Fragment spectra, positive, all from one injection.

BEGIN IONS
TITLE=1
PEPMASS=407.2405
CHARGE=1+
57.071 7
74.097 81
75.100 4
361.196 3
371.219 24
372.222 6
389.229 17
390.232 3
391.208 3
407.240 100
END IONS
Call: Mass differences fit 2 H2O to 371.219. Fragments with one fitting formula: 74.097 C4H12N+. Retention 383 s.

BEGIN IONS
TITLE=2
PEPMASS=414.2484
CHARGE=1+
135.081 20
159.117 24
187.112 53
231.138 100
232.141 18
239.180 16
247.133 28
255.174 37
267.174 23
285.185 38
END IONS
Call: Tentative composition C21H36NO7+. Another ion of the same compound would help confirm this. Estimated probability 0.89. Retention 406 s.

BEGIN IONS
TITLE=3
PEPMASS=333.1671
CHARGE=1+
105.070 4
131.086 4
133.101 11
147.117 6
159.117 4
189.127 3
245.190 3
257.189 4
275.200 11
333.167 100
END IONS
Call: The ion is C17H26NaO5+. Another ion of the same compound would help confirm this. Estimated probability 0.97. Retention 393 s.

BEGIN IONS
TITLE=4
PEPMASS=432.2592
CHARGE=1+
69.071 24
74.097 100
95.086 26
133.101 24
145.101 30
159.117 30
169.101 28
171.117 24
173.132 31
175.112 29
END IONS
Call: Tentative composition C21H38NO8+. Estimated probability 0.60. Retention 403 s.

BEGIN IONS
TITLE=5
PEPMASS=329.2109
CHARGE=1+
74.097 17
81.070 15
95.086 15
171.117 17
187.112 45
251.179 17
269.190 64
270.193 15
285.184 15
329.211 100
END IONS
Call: Mass differences fit C2H4O2 to 269.190. Likely formula C21H28O3 ([M+H]+, ion C21H29O3+). Estimated probability 0.84. Retention 393 s.
Ranked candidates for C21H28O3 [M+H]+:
0.19 methyl 7-oxodehydroabietate, COC(=O)C1(C)CCCC2(C)c3ccc(C(C)C)cc3C(=O)CC12
0.13 C=C1CC23CC1CCC2C1(C)CCCC(C)(C(=O)OC)C1=CC3=O
0.08 C=C1CC23CCC1CC2C1(C)CCCC(C)(C(=O)OC)C1=CC3=O
0.60 not listed

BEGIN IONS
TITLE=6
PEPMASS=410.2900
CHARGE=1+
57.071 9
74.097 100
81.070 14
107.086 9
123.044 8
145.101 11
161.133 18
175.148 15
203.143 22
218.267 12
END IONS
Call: Tentative composition C23H40NO5+. Estimated probability 0.84. Retention 415 s.

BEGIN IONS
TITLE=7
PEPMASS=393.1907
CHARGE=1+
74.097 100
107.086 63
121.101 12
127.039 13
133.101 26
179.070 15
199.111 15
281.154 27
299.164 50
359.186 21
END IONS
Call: Likely formula C21H28O7 ([M+H]+, ion C21H29O7+). Estimated probability 0.75. Retention 384 s.

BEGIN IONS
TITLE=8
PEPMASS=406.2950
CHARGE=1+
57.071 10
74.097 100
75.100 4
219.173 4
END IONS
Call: Tentative composition C24H40NO4+. Estimated probability 0.61. Retention 412 s.

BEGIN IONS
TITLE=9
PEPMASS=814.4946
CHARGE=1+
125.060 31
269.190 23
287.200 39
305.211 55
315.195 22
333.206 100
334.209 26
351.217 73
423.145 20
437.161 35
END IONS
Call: Tentative composition C42H72NO14+. Estimated probability 0.62. Retention 406 s.

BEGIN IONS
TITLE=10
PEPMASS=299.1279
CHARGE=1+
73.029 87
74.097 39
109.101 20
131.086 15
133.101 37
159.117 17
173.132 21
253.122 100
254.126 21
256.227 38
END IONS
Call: Mass differences fit CH2O2 to 253.122. Likely formula C18H18O4 ([M+H]+, ion C18H19O4+). Estimated probability 0.84. Retention 381 s.

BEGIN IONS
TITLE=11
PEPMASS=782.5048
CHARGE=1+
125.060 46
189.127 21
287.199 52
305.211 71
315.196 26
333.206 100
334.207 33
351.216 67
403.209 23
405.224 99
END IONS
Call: Tentative composition C42H72NO12+. Retention 406 s.

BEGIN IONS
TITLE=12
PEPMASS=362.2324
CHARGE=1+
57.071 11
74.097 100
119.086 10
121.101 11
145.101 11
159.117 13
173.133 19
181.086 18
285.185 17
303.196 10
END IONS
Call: Tentative composition C21H32NO4+. Estimated probability 0.84. Retention 402 s.

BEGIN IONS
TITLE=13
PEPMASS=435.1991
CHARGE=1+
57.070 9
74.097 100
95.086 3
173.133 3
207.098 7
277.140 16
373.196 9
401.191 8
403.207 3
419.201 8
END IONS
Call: Tentative composition C21H32NaO8+. Another ion of the same compound would help confirm this. Some main peaks are unassigned, so the spectrum may be mixed. Retention 381 s.

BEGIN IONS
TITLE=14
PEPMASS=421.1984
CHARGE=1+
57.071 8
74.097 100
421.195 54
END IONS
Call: Fragments with one fitting formula: 74.097 C4H12N+. Retention 404 s.

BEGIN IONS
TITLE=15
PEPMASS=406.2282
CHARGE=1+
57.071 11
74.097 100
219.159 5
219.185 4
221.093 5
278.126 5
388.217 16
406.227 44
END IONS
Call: The ion is C21H34NaO6+. What was isolated is the M+1 isotope of that ion. Retention 393 s.

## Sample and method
Source given for the study: environmental samples
Mass spectrometer: Q Exactive HF
Preparation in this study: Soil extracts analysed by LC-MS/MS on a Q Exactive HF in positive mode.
Material: forest soil
Setting: forest
Method: positive mode LC-MS/MS, Q Exactive HF
Dataset: Tuebingen Forest Soil Meta-Metabolome
